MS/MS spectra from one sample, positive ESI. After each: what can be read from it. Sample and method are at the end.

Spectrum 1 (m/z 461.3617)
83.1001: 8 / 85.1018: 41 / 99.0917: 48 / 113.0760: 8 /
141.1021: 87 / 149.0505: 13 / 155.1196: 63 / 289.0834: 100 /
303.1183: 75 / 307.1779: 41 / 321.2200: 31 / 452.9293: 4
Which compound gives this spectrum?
Tentative composition C29H49O4+. This scan alone may not settle the call. Some main peaks are unassigned, so the spectrum may be mixed. Elutes at 16.2 min.

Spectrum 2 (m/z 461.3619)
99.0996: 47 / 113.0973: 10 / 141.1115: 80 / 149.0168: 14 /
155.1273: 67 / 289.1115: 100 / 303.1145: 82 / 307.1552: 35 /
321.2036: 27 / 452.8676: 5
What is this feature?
Tentative composition C29H49O4+. This scan alone may not settle the call. Some main peaks are unassigned, so the spectrum may be mixed. Elutes at 16.4 min.

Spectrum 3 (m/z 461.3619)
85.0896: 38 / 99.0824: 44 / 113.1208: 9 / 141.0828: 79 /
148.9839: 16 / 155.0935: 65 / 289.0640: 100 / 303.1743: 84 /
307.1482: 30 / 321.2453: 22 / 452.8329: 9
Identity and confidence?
Tentative composition C29H49O4+. This scan alone may not settle the call. Some main peaks are unassigned, so the spectrum may be mixed. Elutes at 16.7 min.

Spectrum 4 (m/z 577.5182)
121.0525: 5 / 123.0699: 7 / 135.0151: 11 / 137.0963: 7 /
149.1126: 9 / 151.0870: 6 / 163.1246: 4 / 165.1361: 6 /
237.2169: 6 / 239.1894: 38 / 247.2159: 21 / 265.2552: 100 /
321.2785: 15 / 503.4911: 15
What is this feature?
Tentative composition C37H69O4+. This scan alone may not settle the call. Some main peaks are unassigned, so the spectrum may be mixed. Elutes at 16.7 min.

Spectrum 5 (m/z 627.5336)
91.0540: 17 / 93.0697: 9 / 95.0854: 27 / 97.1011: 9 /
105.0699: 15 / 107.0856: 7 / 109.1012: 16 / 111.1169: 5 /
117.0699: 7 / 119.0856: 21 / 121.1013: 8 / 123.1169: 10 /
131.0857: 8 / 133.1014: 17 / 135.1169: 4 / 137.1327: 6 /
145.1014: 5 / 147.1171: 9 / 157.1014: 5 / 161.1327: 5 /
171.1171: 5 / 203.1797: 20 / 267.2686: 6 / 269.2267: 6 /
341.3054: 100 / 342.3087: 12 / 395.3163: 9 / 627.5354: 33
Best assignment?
Tentative composition C41H71O4+. Elutes at 16.8 min.
Peak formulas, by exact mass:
- m/z 91.0540 C7H7+
- m/z 93.0697 C7H9+
- m/z 95.0854 C7H11+
- m/z 97.1011 C7H13+
- m/z 105.0699 C8H9+
- m/z 107.0856 C8H11+
- m/z 109.1012 C8H13+
- m/z 111.1169 C8H15+
- m/z 117.0699 C9H9+
- m/z 119.0856 C9H11+
- m/z 121.1013 C9H13+
- m/z 123.1169 C9H15+
- m/z 131.0857 C10H11+
- m/z 133.1014 C10H13+
- m/z 135.1169 C10H15+
- m/z 137.1327 C10H17+
- m/z 145.1014 C11H13+
- m/z 147.1171 C11H15+
- m/z 157.1014 C12H13+
- m/z 161.1327 C12H17+
- m/z 171.1171 C13H15+
- m/z 203.1797 C15H23+
- m/z 267.2686 C18H35O+
- m/z 269.2267 C20H29+
- m/z 341.3054 C21H41O3+
- m/z 395.3163 C24H43O4+
- m/z 627.5354 precursor

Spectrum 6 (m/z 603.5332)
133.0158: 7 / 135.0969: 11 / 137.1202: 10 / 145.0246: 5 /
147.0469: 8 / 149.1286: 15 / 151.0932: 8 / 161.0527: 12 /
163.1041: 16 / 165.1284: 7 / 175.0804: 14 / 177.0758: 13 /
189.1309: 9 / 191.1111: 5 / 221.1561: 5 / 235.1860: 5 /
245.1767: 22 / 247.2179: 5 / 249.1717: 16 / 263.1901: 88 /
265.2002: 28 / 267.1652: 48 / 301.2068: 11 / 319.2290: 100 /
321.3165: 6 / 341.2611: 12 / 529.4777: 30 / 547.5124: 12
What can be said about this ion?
Tentative composition C39H71O4+. Elutes at 17.1 min.

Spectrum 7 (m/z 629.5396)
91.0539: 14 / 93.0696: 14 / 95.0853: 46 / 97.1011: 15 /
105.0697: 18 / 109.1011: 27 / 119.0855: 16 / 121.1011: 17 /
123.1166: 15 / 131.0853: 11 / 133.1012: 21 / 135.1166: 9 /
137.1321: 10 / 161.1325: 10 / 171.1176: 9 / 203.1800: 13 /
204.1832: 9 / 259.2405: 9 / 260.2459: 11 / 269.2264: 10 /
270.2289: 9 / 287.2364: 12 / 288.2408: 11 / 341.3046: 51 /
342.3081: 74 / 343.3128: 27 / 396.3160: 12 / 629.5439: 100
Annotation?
Tentative composition C41H71O4+. Likely class: Glycerolipids. What was isolated is the M+2 isotope of that ion. (p = 0.83). Elutes at 17.1 min.

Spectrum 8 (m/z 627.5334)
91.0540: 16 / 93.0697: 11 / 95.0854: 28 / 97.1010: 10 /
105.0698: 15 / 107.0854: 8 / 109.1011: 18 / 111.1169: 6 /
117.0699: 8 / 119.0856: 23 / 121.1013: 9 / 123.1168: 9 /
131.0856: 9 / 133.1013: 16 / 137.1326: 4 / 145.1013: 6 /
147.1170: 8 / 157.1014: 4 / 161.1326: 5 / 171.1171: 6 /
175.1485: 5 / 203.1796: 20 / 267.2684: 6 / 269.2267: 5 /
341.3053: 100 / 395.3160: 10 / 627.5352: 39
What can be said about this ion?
Tentative composition C41H71O4+. Elutes at 17.1 min.
Peak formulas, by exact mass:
- m/z 91.0540 C7H7+
- m/z 93.0697 C7H9+
- m/z 95.0854 C7H11+
- m/z 97.1010 C7H13+
- m/z 105.0698 C8H9+
- m/z 107.0854 C8H11+
- m/z 109.1011 C8H13+
- m/z 111.1169 C8H15+
- m/z 117.0699 C9H9+
- m/z 119.0856 C9H11+
- m/z 121.1013 C9H13+
- m/z 123.1168 C9H15+
- m/z 131.0856 C10H11+
- m/z 133.1013 C10H13+
- m/z 137.1326 C10H17+
- m/z 145.1013 C11H13+
- m/z 147.1170 C11H15+
- m/z 157.1014 C12H13+
- m/z 161.1326 C12H17+
- m/z 171.1171 C13H15+
- m/z 175.1485 C13H19+
- m/z 203.1796 C15H23+
- m/z 267.2684 C18H35O+
- m/z 269.2267 C20H29+
- m/z 341.3053 C21H41O3+
- m/z 395.3160 C24H43O4+
- m/z 627.5352 precursor

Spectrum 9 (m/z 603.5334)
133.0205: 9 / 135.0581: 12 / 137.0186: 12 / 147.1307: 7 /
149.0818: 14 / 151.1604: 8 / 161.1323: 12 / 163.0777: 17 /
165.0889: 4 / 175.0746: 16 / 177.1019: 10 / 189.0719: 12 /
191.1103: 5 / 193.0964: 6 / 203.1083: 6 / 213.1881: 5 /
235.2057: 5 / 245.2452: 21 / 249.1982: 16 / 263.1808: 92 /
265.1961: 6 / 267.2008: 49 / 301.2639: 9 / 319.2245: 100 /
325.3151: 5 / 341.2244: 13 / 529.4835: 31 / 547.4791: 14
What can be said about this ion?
Tentative composition C39H71O4+. Elutes at 17.2 min.

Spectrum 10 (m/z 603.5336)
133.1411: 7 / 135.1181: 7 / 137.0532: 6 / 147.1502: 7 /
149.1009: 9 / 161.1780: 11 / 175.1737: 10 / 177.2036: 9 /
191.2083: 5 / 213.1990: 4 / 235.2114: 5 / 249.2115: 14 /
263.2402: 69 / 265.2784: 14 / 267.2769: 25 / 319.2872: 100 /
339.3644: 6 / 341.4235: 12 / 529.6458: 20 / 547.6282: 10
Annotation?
Tentative composition C39H71O4+. Elutes at 17.4 min.

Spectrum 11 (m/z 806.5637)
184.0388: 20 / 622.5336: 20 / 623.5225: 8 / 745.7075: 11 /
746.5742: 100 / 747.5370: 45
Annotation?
Tentative composition C46H81NO8P+. This scan alone may not settle the call. Elutes at 17.6 min.

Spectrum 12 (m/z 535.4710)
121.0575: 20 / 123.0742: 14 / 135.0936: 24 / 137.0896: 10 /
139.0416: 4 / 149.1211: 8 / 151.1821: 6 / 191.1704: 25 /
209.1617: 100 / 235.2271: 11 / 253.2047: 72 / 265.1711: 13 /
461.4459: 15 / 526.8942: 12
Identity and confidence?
The ion is C34H63O4+. This scan alone may not settle the call. Some main peaks are unassigned, so the spectrum may be mixed. Elutes at 17.9 min.

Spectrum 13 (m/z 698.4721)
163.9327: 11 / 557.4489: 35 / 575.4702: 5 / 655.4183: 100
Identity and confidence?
Ion C36H70NNaO8P+, likely [M+Na]+ of C36H70NO8P; structure open. Likely class: Glycerophospholipids. This scan alone may not settle the call. (p = 0.93). Elutes at 17.9 min.

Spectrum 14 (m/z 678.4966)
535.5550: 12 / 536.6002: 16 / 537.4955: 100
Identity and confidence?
Likely inorganic or metal-containing ion. This scan alone may not settle the call. (p = 0.76). Elutes at 17.9 min.

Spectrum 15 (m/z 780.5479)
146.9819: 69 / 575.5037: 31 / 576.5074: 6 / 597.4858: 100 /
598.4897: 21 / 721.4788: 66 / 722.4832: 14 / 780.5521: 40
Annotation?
Tentatively the lipid PC 34:2 (C42H80NO8P, [M+Na]+). (p = 0.60). Elutes at 18.8 min.
Peak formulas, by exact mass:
- m/z 146.9819 C2H5NaO4P+
- m/z 721.4788 C39H71NaO8P+ (loss of C3H9N)
- m/z 780.5521 precursor

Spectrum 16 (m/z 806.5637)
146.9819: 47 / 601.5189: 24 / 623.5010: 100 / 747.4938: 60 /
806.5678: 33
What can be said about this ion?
Likely the lipid PC 36:3 (C44H82NO8P, [M+Na]+). (p = 0.83). Elutes at 19.4 min.
Peak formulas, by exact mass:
- m/z 146.9819 C2H5NaO4P+
- m/z 747.4938 C41H73NaO8P+ (loss of C3H9N)
- m/z 806.5678 precursor

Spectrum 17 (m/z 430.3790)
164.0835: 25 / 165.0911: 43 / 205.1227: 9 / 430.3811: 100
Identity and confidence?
Formula candidates: C25H53NO2P+ (score 0.08, explains 100%). Elutes at 19.6 min.

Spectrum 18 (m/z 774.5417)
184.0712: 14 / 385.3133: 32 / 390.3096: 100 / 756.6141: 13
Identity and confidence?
Tentative composition C45H77NO7P+. This scan alone may not settle the call. Elutes at 19.7 min.

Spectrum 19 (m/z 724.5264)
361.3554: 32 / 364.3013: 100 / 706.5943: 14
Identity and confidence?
Tentative composition C41H75NO7P+. Likely class: Glycerophospholipids. (p = 0.85). Elutes at 20.1 min.
Peak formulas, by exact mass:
- m/z 364.3013 C26H38N+

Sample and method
Organism: Homo sapiens
Instrument: LTQ Velos ETD
Method: LC-MS/MS lipidomics positive mode
Clinical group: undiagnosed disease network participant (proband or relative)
Material: blood plasma
Data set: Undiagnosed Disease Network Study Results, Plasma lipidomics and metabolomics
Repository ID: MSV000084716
